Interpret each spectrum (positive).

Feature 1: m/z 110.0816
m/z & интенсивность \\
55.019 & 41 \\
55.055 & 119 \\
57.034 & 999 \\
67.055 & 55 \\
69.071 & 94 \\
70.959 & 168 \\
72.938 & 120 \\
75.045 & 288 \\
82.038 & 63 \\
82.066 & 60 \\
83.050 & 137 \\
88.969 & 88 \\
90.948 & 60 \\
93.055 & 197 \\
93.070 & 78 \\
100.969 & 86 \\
Tentatively Glycerol, OCC(O)CO (C3H8O3, [M+NH4]+). Estimated probability 0.53. Retention 0.1 min.
Candidates for C3H8O3 [M+NH4]+, with the chance of each: Glycerol, OCC(O)CO 53% | not listed 47%
Assigned peaks: 93.055 C3H9O3+ loss of NH3 | 75.045 C3H7O2+ loss of H2O + NH3 | 57.034 C3H5O+ loss of 2 H2O + NH3

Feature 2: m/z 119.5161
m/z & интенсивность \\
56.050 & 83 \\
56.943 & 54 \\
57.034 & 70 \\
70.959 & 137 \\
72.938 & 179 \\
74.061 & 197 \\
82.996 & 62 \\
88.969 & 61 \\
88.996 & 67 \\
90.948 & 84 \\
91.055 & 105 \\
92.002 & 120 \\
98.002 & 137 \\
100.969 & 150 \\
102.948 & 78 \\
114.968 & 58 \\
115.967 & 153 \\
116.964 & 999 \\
Unknown. Retention 0.1 min.

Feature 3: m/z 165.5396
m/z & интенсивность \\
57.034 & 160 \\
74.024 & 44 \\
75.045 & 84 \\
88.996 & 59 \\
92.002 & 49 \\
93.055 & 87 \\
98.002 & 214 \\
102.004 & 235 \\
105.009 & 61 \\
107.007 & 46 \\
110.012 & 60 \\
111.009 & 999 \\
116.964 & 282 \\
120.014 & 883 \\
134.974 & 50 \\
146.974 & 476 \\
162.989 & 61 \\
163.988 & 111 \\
No annotation. Retention 0.1 min.

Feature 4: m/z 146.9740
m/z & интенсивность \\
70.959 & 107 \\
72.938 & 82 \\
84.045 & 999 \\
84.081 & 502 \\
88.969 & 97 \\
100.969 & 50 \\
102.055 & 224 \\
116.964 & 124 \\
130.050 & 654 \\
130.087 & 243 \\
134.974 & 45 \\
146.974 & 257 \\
Losses from the precursor: CH2O to 116.964. Retention 0.1 min.

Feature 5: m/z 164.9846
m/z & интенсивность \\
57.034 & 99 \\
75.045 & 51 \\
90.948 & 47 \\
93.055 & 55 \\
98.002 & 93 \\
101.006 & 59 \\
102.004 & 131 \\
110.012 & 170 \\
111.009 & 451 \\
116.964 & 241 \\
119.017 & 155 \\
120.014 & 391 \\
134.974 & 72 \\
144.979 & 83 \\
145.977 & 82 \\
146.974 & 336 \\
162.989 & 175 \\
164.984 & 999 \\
Losses from the precursor: H2O to 146.974, HF to 144.979, CH2O to 134.974. By mass alone: 57.034 C3H5O+. Retention 0.1 min.

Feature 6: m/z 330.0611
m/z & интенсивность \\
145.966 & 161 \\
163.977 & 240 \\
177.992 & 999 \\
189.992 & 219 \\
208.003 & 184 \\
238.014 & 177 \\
Probably not a sample metabolite as such: iron adduct ion, FeC9H22O9+. Estimated probability 0.83. Retention 0.1 min.

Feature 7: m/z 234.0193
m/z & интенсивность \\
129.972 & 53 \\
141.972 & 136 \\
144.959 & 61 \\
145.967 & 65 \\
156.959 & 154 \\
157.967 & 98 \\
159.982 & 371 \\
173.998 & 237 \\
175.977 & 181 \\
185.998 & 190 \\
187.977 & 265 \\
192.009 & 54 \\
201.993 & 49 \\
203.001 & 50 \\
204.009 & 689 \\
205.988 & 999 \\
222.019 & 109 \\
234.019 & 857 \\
Likely inorganic or metal-containing ion. Estimated probability 0.80. Retention 0.1 min.

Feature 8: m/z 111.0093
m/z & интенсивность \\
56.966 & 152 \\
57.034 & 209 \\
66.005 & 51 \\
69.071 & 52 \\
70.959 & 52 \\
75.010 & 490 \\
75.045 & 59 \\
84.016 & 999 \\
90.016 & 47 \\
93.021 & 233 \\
No confident match or formula. Retention 0.1 min.

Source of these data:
Organism or sample type: Mus musculus
Mass spectrometer: Q-Exactive
Study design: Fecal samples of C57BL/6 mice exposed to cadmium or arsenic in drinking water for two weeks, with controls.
Material: feces
Method: nanoLC Q-Exactive positive DDA
Time: 2 weeks exposure
Strain: C57BL/6
Medium: drinking water
Title: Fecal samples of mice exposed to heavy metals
